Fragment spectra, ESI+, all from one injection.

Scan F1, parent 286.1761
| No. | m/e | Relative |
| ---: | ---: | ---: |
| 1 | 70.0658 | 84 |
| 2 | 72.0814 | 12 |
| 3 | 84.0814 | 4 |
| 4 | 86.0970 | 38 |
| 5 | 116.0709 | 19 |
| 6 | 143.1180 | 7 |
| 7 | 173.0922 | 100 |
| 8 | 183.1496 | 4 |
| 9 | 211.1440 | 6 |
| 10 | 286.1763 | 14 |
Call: Tentatively Ile-Pro-Gly, CCC(C)C(N)C(=O)N1CCCC1C(=O)NCC(=O)O or a related isomer (C13H23N3O4, [M+H]+). Class: Carboxylic acids and derivatives. It comes off at 4.3 min.
Annotated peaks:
- 286.1763 = precursor
- 211.1440 = C11H19N2O2+ (C2H5NO2 lost)
- 183.1496 = C10H19N2O+
- 173.0922 = C7H13N2O3+
- 143.1180 = C7H15N2O+
- 116.0709 = C5H10NO2+
- 86.0970 = C5H12N+
- 84.0814 = C5H10N+
- 72.0814 = C4H10N+
- 70.0658 = C4H8N+
Chance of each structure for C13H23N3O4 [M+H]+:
- Leu-Pro-Gly, CC(C)CC(N)C(=O)N1CCCC1C(=O)NCC(=O)O (30%)
- Ile-Pro-Gly, CCC(C)C(N)C(=O)N1CCCC1C(=O)NCC(=O)O (10%)
- other (60%)

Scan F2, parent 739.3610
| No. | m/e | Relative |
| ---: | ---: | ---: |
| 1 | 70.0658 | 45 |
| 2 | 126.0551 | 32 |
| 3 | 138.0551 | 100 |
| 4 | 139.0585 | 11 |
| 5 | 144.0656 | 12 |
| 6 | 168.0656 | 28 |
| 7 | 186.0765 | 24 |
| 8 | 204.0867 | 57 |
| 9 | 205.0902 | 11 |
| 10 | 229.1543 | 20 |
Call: Small ions: 168.0656 C8H10NO3+, 144.0656 C6H10NO3+, 138.0551 C7H8NO2+, 126.0551 C6H8NO2+. Formula: undetermined. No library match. It comes off at 4.4 min.

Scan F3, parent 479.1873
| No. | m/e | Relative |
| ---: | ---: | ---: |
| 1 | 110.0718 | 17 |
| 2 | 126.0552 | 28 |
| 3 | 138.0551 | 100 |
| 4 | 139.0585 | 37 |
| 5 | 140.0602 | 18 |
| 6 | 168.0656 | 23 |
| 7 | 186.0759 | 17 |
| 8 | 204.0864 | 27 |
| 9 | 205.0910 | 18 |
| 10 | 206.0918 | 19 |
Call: [M+H-H2O]+ of C19H32N2O13; probably (NAG)(NAM)-None, CC(=O)NC1C(OC2C(CO)OC(O)C(NC(C)=O)C2OC(C)C(=O)O)OC(CO)C(O)C1O or a near isomer. Class: Organooxygen compounds. It comes off at 4.5 min.
Annotated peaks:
- 204.0864 = C8H14NO5+
- 186.0759 = C8H12NO4+
- 168.0656 = C8H10NO3+
- 138.0551 = C7H8NO2+
- 126.0552 = C6H8NO2+
Chance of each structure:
- (NAG)(NAM)-None, CC(=O)NC1C(OC2C(CO)OC(O)C(NC(C)=O)C2OC(C)C(=O)O)OC(CO)C(O)C1O as [M+H-H2O]+ (14%)
- (NAG)(anNAM)-None, CC(=O)NC1C(OC2C3COC(O3)C(NC(C)=O)C2OC(C)C(=O)O)OC(CO)C(O)C1O as [M+H]+ (4%)
- other (82%)

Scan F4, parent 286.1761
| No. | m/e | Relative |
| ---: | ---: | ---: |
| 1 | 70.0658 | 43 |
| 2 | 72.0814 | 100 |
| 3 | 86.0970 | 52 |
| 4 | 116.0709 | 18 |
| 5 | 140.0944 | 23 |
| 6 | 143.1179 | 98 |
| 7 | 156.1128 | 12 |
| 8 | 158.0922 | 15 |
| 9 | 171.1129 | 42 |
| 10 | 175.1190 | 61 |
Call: C13H24N3O4+; most likely C13H23N3O4 as [M+H]+. No structure assigned. This scan alone may not settle the call. It comes off at 5.9 min.
Annotated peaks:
- 171.1129 = C8H15N2O2+
- 158.0922 = C6H12N3O2+
- 156.1128 = C7H14N3O+
- 143.1179 = C7H15N2O+
- 116.0709 = C5H10NO2+
- 86.0970 = C5H12N+
- 72.0814 = C4H10N+
- 70.0658 = C4H8N+

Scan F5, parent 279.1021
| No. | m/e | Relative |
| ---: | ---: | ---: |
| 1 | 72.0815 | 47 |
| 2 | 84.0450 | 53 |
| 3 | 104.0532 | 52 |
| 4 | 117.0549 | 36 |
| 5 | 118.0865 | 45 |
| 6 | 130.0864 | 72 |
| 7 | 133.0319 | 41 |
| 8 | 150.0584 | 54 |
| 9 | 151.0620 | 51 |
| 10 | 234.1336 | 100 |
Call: Small ions: 151.0620 C6H7N4O+, 130.0864 C6H12NO2+, 118.0865 C5H12NO2+, 117.0549 C5H9O3+, 84.0450 C4H6NO+. Possible markers: 84.0450 (glutamate or glutamine fragment). Formula: undetermined. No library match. It comes off at 4.7 min.

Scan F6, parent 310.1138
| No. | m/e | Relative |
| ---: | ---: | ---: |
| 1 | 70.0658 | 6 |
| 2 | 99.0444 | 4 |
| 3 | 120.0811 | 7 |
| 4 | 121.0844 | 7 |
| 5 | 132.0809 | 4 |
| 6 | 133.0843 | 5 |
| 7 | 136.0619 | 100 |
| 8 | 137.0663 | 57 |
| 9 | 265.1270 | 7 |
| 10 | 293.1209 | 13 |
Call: Ion formula probably C12H16N5O5+. It comes off at 4.7 min.
Annotated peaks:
- 136.0619 = C5H6N5+
- 132.0809 = C9H10N+
- 120.0811 = C8H10N+
- 99.0444 = C5H7O2+
- 70.0658 = C4H8N+
Chance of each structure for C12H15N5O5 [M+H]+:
- CC(=O)OCC1OC(n2cnc3c(N)ncnc32)C(O)C1O (16%)
- CC(=O)Nc1ncnc2c1ncn2C1OC(CO)C(O)C1O (4%)
- other (80%)

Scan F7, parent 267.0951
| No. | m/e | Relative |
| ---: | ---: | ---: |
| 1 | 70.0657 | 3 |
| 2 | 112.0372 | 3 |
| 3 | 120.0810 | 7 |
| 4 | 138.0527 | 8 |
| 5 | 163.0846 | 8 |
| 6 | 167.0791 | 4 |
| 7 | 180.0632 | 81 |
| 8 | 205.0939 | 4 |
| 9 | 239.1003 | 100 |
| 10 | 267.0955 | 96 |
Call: C10H16N2NaO5+; most likely C10H16N2O5 as [M+Na]+. No structure assigned. Class: Carboxylic acids and derivatives. Another ion of the same compound would help confirm this. It comes off at 5.6 min.
Annotated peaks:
- 267.0955 = precursor
- 239.1003 = C9H16N2NaO4+ (CO lost)
- 180.0632 = C7H11NNaO3+ (C3H5NO2 lost)
- 167.0791 = C6H12N2NaO2+
- 163.0846 = C7H12N2NaO+
- 138.0527 = C5H9NNaO2+
- 120.0810 = C8H10N+

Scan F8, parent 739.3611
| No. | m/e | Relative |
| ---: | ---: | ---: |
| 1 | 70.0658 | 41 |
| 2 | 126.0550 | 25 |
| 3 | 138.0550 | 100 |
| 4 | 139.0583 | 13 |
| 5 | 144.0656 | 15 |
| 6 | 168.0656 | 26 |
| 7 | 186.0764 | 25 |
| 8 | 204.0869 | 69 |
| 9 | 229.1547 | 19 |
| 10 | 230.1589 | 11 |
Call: Small ions: 168.0656 C8H10NO3+, 144.0656 C6H10NO3+, 138.0550 C7H8NO2+, 126.0550 C6H8NO2+. Formula: undetermined. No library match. It comes off at 4.4 min.

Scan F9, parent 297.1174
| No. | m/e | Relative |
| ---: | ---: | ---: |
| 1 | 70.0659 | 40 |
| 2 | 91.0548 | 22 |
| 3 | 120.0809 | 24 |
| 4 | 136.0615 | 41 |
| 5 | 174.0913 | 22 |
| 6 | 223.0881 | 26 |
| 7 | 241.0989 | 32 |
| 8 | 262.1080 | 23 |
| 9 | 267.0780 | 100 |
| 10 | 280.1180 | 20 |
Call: Ion formula probably C10H18N4NaO5+. Another ion of the same compound would help confirm this. Much of the strong signal is not assigned to this ion. It comes off at 4.7 min.

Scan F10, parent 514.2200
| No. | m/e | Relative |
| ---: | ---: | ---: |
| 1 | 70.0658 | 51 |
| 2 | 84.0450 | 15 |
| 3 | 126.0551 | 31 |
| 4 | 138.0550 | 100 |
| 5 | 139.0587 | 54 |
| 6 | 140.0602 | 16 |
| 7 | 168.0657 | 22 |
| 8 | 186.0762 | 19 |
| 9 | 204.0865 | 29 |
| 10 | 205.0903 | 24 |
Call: Small ions: 168.0657 C8H10NO3+, 138.0550 C7H8NO2+, 126.0551 C6H8NO2+, 84.0450 C4H6NO+. Formula: undetermined. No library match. It comes off at 4.5 min.

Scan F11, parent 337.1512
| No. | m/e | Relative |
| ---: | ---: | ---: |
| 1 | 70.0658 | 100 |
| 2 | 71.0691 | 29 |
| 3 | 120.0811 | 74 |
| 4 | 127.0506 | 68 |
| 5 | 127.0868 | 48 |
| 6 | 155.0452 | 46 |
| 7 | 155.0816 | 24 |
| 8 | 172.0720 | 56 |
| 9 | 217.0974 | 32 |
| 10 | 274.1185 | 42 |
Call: Tentatively Gly-Asn-Phe, NCC(=O)NC(CC(N)=O)C(=O)NC(Cc1ccccc1)C(=O)O or a related isomer (C15H20N4O5, [M+H]+). It comes off at 5.8 min.
Annotated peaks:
- 274.1185 = C14H16N3O3+ (CH5NO2 lost)
- 217.0974 = C12H13N2O2+
- 172.0720 = C6H10N3O3+
- 155.0816 = C7H11N2O2+
- 155.0452 = C6H7N2O3+
- 127.0868 = C6H11N2O+
- 127.0506 = C5H7N2O2+
- 120.0811 = C8H10N+
- 70.0658 = C4H8N+
Chance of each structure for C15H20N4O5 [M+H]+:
- Gly-Asn-Phe, NCC(=O)NC(CC(N)=O)C(=O)NC(Cc1ccccc1)C(=O)O (65%)
- other (35%)

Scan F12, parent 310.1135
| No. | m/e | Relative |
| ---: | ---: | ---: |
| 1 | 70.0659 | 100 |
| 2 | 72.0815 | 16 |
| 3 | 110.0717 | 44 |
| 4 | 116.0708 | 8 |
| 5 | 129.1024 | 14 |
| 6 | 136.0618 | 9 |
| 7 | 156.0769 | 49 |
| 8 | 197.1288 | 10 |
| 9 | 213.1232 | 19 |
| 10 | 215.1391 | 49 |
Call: Ion formula C11H20NO9+; adduct and structure open. Another ion of the same compound would help confirm this. It comes off at 4.9 min.

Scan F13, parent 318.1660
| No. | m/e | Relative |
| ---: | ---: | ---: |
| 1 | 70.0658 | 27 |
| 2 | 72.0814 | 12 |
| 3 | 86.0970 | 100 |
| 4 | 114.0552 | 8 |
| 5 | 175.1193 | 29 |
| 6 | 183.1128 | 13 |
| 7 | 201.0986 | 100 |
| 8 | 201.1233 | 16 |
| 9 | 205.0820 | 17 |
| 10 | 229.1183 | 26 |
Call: C13H24N3O6+; most likely C13H23N3O6 as [M+H]+. No structure assigned. This scan alone may not settle the call. It comes off at 4.4 min.
Annotated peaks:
- 229.1183 = C10H17N2O4+ (C3H7NO2 lost)
- 205.0820 = C7H13N2O5+
- 201.1233 = C9H17N2O3+
- 183.1128 = C9H15N2O2+
- 114.0552 = C5H8NO2+
- 86.0970 = C5H12N+
- 72.0814 = C4H10N+
- 70.0658 = C4H8N+

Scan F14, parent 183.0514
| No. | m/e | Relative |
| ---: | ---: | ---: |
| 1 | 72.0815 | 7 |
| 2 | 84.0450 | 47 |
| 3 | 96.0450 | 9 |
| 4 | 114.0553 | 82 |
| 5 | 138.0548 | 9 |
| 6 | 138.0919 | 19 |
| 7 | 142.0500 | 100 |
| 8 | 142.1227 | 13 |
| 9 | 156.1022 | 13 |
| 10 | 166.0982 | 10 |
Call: Ion formula C6H7N4O3+; adduct and structure open. This scan alone may not settle the call. It comes off at 5.1 min.

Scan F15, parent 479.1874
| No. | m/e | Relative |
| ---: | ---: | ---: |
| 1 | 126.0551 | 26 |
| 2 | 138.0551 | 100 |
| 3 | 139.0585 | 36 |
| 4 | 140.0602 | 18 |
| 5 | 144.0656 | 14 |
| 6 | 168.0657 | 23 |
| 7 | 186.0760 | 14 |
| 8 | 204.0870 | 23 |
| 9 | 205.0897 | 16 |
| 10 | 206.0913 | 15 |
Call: [M+H-H2O]+ of C19H32N2O13; probably (NAG)(NAM)-None, CC(=O)NC1C(OC2C(CO)OC(O)C(NC(C)=O)C2OC(C)C(=O)O)OC(CO)C(O)C1O or a near isomer. Class: Organooxygen compounds. It comes off at 4.5 min.
Annotated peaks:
- 205.0897 = C15H11N+•
- 204.0870 = C8H14NO5+
- 186.0760 = C8H12NO4+
- 168.0657 = C8H10NO3+
- 144.0656 = C6H10NO3+
- 138.0551 = C7H8NO2+
- 126.0551 = C6H8NO2+
Chance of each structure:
- (NAG)(NAM)-None, CC(=O)NC1C(OC2C(CO)OC(O)C(NC(C)=O)C2OC(C)C(=O)O)OC(CO)C(O)C1O as [M+H-H2O]+ (14%)
- (NAG)(anNAM)-None, CC(=O)NC1C(OC2C3COC(O3)C(NC(C)=O)C2OC(C)C(=O)O)OC(CO)C(O)C1O as [M+H]+ (4%)
- other (82%)

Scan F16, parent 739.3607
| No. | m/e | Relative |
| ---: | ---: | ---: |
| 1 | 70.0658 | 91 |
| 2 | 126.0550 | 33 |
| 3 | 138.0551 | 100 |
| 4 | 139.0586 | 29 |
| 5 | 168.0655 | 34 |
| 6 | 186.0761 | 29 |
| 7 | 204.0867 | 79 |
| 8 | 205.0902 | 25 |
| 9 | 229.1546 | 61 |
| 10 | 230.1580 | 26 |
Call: Small ions: 168.0655 C8H10NO3+, 138.0551 C7H8NO2+, 126.0550 C6H8NO2+. Formula: undetermined. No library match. It comes off at 4.5 min.

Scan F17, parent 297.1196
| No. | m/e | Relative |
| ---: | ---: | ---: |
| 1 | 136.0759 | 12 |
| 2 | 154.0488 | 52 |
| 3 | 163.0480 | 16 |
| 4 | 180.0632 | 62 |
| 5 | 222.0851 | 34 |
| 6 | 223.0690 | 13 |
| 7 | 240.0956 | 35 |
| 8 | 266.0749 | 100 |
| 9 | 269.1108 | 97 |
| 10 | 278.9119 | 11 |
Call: Small ions: 136.0759 C8H10NO+. Formula: undetermined. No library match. It comes off at 4.7 min.

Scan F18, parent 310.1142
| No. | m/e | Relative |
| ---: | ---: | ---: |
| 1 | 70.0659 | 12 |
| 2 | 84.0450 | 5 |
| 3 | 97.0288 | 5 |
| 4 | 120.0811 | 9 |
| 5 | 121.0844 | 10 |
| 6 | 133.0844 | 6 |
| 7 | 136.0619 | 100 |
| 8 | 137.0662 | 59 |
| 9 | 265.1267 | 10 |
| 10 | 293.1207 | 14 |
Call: Ion formula probably C12H16N5O5+. It comes off at 4.8 min.
Annotated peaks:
- 136.0619 = C5H6N5+
- 120.0811 = C8H10N+
- 97.0288 = C5H5O2+
- 84.0450 = C4H6NO+
- 70.0659 = C4H8N+
Chance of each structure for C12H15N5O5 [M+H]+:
- CC(=O)OCC1OC(n2cnc3c(N)ncnc32)C(O)C1O (16%)
- CC(=O)Nc1ncnc2c1ncn2C1OC(CO)C(O)C1O (4%)
- other (80%)

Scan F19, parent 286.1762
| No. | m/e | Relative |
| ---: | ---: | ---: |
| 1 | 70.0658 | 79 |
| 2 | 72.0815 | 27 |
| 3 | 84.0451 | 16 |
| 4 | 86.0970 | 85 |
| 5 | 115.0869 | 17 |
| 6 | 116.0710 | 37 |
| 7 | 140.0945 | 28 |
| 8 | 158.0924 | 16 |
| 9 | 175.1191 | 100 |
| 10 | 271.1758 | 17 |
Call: C13H24N3O4+; most likely C13H23N3O4 as [M+H]+. No structure assigned. It comes off at 5.7 min.
Annotated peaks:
- 158.0924 = C6H12N3O2+
- 116.0710 = C5H10NO2+
- 115.0869 = C5H11N2O+
- 86.0970 = C5H12N+
- 84.0451 = C4H6NO+
- 72.0815 = C4H10N+
- 70.0658 = C4H8N+

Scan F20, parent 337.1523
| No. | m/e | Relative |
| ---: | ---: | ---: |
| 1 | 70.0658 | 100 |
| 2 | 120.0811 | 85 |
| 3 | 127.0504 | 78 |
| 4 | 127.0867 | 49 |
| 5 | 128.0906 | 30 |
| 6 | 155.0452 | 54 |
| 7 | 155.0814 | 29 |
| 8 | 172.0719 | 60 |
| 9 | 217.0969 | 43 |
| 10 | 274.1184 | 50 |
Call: Tentatively Gly-Asn-Phe, NCC(=O)NC(CC(N)=O)C(=O)NC(Cc1ccccc1)C(=O)O or a related isomer (C15H20N4O5, [M+H]+). It comes off at 5.9 min.
Annotated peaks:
- 274.1184 = C14H16N3O3+ (CH5NO2 lost)
- 217.0969 = C12H13N2O2+
- 172.0719 = C6H10N3O3+
- 155.0814 = C7H11N2O2+
- 155.0452 = C6H7N2O3+
- 127.0867 = C6H11N2O+
- 127.0504 = C5H7N2O2+
- 120.0811 = C8H10N+
- 70.0658 = C4H8N+
Chance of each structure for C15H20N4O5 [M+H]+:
- Gly-Asn-Phe, NCC(=O)NC(CC(N)=O)C(=O)NC(Cc1ccccc1)C(=O)O (65%)
- other (35%)

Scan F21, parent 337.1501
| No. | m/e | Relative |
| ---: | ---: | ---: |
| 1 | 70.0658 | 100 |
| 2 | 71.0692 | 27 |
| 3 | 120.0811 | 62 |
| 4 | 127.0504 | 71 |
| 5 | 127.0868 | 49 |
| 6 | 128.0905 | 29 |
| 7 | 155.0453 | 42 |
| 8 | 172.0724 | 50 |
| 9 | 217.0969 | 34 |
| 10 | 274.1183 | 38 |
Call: Tentatively Gly-Asn-Phe, NCC(=O)NC(CC(N)=O)C(=O)NC(Cc1ccccc1)C(=O)O or a related isomer (C15H20N4O5, [M+H]+). It comes off at 5.9 min.
Annotated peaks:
- 274.1183 = C14H16N3O3+ (CH5NO2 lost)
- 217.0969 = C12H13N2O2+
- 172.0724 = C6H10N3O3+
- 155.0453 = C6H7N2O3+
- 127.0868 = C6H11N2O+
- 127.0504 = C5H7N2O2+
- 120.0811 = C8H10N+
- 70.0658 = C4H8N+
Chance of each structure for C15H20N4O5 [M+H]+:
- Gly-Asn-Phe, NCC(=O)NC(CC(N)=O)C(=O)NC(Cc1ccccc1)C(=O)O (65%)
- other (35%)

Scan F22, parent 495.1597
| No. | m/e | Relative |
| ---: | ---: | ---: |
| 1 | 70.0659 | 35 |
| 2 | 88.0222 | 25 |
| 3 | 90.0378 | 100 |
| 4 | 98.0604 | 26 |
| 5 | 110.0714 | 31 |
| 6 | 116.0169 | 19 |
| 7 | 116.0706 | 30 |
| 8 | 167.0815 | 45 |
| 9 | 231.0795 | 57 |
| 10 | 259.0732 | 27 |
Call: Small ions: 167.0815 C8H11N2O2+, 116.0706 C5H10NO2+, 110.0714 C5H8N3+, 98.0604 C5H8NO+. Possible markers: 110.0714 (histidine immonium). Formula: undetermined. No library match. It comes off at 4.9 min.

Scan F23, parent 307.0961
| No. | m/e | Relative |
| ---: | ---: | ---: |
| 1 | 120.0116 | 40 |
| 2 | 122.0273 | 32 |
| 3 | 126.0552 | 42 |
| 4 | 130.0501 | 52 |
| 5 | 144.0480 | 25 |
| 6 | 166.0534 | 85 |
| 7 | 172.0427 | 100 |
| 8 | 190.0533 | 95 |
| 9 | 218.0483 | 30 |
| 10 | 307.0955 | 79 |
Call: C11H19N2O6S+; most likely C11H18N2O6S as [M+H]+. No structure assigned. Class: Carboxylic acids and derivatives. It comes off at 5.0 min.
Annotated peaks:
- 307.0955 = precursor
- 218.0483 = C8H12NO4S+ (C3H7NO2 lost)
- 190.0533 = C7H12NO3S+
- 172.0427 = C7H10NO2S+
- 166.0534 = C5H12NO3S+
- 144.0480 = C6H10NOS+
- 130.0501 = C5H8NO3+
- 126.0552 = C6H8NO2+
- 122.0273 = C3H8NO2S+
- 120.0116 = C3H6NO2S+

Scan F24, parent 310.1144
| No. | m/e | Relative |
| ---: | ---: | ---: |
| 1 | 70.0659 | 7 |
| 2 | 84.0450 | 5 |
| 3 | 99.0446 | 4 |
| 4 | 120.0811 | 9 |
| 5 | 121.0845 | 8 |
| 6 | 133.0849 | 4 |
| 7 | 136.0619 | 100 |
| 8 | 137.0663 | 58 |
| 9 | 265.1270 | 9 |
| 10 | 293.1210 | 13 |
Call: Ion formula probably C12H16N5O5+. It comes off at 4.5 min.
Annotated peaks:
- 136.0619 = C5H6N5+
- 120.0811 = C8H10N+
- 99.0446 = C5H7O2+
- 84.0450 = C4H6NO+
- 70.0659 = C4H8N+
Chance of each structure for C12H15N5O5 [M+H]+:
- CC(=O)OCC1OC(n2cnc3c(N)ncnc32)C(O)C1O (16%)
- CC(=O)Nc1ncnc2c1ncn2C1OC(CO)C(O)C1O (4%)
- other (80%)

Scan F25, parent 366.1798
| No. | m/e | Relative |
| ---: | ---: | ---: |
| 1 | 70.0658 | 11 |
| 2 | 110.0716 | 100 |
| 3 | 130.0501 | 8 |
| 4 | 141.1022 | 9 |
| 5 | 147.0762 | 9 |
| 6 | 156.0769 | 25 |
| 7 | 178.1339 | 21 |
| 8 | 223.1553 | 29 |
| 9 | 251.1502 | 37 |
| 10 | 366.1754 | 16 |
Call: Small ions: 156.0769 C6H10N3O2+, 147.0762 C5H11N2O3+, 141.1022 C7H13N2O+, 130.0501 C5H8NO3+, 110.0716 C5H8N3+. Possible markers: 110.0716 (histidine immonium). Formula candidates: C13H28N5O5S+ 0.28. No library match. It comes off at 4.7 min.

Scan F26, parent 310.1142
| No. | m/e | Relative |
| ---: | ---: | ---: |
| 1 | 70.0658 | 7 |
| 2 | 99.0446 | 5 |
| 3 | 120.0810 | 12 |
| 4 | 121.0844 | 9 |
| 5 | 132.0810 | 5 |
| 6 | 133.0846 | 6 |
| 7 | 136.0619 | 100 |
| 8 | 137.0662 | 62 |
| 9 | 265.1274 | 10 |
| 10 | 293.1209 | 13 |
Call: Ion formula probably C12H16N5O5+. It comes off at 4.5 min.
Annotated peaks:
- 136.0619 = C5H6N5+
- 132.0810 = C9H10N+
- 120.0810 = C8H10N+
- 99.0446 = C5H7O2+
- 70.0658 = C4H8N+
Chance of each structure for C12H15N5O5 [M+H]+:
- CC(=O)OCC1OC(n2cnc3c(N)ncnc32)C(O)C1O (16%)
- CC(=O)Nc1ncnc2c1ncn2C1OC(CO)C(O)C1O (4%)
- other (80%)

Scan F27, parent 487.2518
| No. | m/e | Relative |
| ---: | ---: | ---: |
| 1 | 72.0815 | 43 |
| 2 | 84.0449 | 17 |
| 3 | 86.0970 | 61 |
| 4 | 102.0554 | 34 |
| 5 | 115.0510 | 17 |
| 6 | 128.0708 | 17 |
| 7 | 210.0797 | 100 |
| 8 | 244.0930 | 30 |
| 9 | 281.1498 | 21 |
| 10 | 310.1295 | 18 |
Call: C20H35N6O8+; most likely C20H34N6O8 as [M+H]+. No structure assigned. Class: Polypeptides. This scan alone may not settle the call. It comes off at 4.6 min.
Annotated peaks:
- 310.1295 = C15H20NO6+
- 281.1498 = C14H21N2O4+
- 244.0930 = C9H14N3O5+
- 210.0797 = C13H10N2O+•
- 128.0708 = C6H10NO2+
- 115.0510 = C4H7N2O2+
- 102.0554 = C4H8NO2+
- 86.0970 = C5H12N+
- 84.0449 = C4H6NO+
- 72.0815 = C4H10N+

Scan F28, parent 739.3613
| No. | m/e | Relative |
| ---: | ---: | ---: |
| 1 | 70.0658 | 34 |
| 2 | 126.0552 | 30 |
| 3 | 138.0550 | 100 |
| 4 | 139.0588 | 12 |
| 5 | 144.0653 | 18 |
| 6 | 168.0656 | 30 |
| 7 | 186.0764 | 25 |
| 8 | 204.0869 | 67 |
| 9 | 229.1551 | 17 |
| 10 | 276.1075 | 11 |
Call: Small ions: 168.0656 C8H10NO3+, 144.0653 C6H10NO3+, 138.0550 C7H8NO2+, 126.0552 C6H8NO2+, 70.0658 C4H8N+. Possible markers: 70.0658 (proline immonium). Formula: undetermined. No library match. It comes off at 4.4 min.

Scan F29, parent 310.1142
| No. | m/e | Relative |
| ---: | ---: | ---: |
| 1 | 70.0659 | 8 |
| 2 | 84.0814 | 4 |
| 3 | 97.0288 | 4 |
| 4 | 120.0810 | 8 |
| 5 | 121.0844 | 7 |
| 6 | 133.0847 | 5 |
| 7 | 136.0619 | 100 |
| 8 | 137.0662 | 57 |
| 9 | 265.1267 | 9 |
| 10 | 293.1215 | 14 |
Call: Ion formula probably C12H16N5O5+. It comes off at 4.8 min.
Annotated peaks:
- 136.0619 = C5H6N5+
- 120.0810 = C8H10N+
- 97.0288 = C5H5O2+
- 70.0659 = C4H8N+
Chance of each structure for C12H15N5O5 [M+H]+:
- CC(=O)OCC1OC(n2cnc3c(N)ncnc32)C(O)C1O (16%)
- CC(=O)Nc1ncnc2c1ncn2C1OC(CO)C(O)C1O (4%)
- other (80%)

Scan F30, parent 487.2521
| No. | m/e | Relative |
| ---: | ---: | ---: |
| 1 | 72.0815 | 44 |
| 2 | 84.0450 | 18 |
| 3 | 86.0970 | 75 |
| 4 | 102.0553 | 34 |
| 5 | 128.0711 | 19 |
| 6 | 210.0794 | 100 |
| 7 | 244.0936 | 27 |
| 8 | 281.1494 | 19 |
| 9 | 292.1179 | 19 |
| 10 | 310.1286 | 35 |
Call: C20H35N6O8+; most likely C20H34N6O8 as [M+H]+. No structure assigned. This scan alone may not settle the call. It comes off at 4.7 min.
Annotated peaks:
- 310.1286 = C15H20NO6+
- 292.1179 = C15H18NO5+
- 281.1494 = C14H21N2O4+
- 244.0936 = C9H14N3O5+
- 210.0794 = C13H10N2O+•
- 128.0711 = C6H10NO2+
- 102.0553 = C4H8NO2+
- 86.0970 = C5H12N+
- 84.0450 = C4H6NO+
- 72.0815 = C4H10N+

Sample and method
Species: Streptomyces clavuligerus
Study design: Streptomyces clavuligerus wild type and strains overexpressing frr, rpsL or rpsL variants (K88E, L90K, R94G) were grown on solid media and extracted with methanol or ethyl acetate. Untargeted LC-MS/MS and molecular networking were used to find specialized metabolites, including ones from silent gene clusters.
Strain: ATCC 27064
Project: Streptomyces clavuligerus Lab
Tags: Specialized metabolites
